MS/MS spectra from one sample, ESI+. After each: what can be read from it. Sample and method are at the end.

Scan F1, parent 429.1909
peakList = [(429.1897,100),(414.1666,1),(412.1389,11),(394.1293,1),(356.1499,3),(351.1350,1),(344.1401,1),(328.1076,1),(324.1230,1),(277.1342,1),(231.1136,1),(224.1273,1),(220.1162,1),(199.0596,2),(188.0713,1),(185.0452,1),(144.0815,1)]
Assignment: Ion formula C24H29O7+; adduct and structure open. This scan alone may not settle the call. RT 5.3 min.

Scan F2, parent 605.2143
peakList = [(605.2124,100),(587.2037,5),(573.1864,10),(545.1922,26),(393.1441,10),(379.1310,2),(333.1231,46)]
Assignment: Losses from the precursor: H2O to 587.2037, C2H4O2 to 545.1922. Candidate ion formulas, none certain: C32H33N2O10+ (100% of fragment height). RT 5.5 min.

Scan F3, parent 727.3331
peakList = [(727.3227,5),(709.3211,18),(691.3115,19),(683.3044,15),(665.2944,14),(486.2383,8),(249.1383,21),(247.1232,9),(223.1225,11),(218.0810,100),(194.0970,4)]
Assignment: Losses from the precursor: H2O to 709.3211, 2 H2O to 691.3115. Candidate ion formulas, none certain: C40H47N4O9+ (93% of fragment height). RT 5.2 min.

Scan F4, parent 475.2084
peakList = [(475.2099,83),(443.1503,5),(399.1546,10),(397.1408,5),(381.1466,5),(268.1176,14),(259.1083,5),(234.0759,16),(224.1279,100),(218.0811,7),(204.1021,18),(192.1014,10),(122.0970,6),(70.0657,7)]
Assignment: By mass alone: 122.0970 C8H12N+, 70.0657 C4H8N+. Candidate ion formulas, none certain: C24H31N2O8+ (87% of fragment height). RT 5.5 min.

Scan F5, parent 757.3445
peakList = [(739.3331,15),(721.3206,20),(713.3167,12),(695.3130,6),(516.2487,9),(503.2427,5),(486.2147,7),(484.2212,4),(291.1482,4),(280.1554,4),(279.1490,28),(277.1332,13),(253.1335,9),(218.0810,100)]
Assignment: Losses from the precursor: H2O to 739.3331. Candidate ion formulas, none certain: C39H48F3N4O8+ (100% of fragment height); C41H49N4O10+ (97% of fragment height). The first would be C39H47F3N4O8 as [M+H]+. Assuming C39H48F3N4O8+: assigned ions: 739.3331 C39H46F3N4O7+, 721.3206 C39H44F3N4O6+, 713.3167 C37H44F3N4O7+, 695.3130 C38H45F2N2O8+, 279.1490 C18H19N2O+, 253.1335 C16H17N2O+, 218.0810 C12H12NO3+. RT 5.2 min.

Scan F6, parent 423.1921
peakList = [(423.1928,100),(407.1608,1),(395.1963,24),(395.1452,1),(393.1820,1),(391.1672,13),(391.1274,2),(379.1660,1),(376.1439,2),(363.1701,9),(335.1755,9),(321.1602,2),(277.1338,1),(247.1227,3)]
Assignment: Best ion formula, uncertain: C24H27N2O5+. RT 5.5 min.
Peak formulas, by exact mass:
- 423.1928 C24H27N2O5+ (precursor)
- 407.1608 C23H23N2O5+ (loss of CH4)
- 395.1963 C23H27N2O4+ (loss of CO)
- 393.1820 C23H25N2O4+ (loss of CH2O)
- 391.1672 C23H23N2O4+ (loss of CH4O)
- 379.1660 C22H23N2O4+ (loss of C2H4O)
- 363.1701 C22H23N2O3+ (loss of C2H4O2)
- 335.1755 C21H23N2O2+ (loss of C3H4O3)
- 321.1602 C20H21N2O2+ (loss of C4H6O3)
- 277.1338 C18H17N2O+ (loss of C6H10O4)
- 247.1227 C17H15N2+ (loss of C7H12O5)

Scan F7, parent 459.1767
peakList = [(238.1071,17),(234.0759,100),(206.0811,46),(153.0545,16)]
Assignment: Candidate ion formulas, none certain: C23H27N2O8+ (94% of fragment height). The first would be C23H26N2O8 as [M+H]+. Assuming C23H27N2O8+: fragment formulas: 238.1071 C12H16NO4+, 234.0759 C12H12NO4+, 206.0811 C11H12NO3+, 153.0545 C8H9O3+. RT 5.4 min.

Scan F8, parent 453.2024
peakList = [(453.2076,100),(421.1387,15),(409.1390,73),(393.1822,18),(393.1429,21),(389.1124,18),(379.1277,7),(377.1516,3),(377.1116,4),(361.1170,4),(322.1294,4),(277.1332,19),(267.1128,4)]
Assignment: Losses from the precursor: C2H4O2 to 393.1822. Candidate ion formulas, none certain: C25H29N2O6+ (75% of fragment height). RT 5.2 min.

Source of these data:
Sample origin: Ochrosia elliptica
Instrument: Orbitrap Fusion
Setting: botanical garden, adult live plants
Material: stem
Dataset: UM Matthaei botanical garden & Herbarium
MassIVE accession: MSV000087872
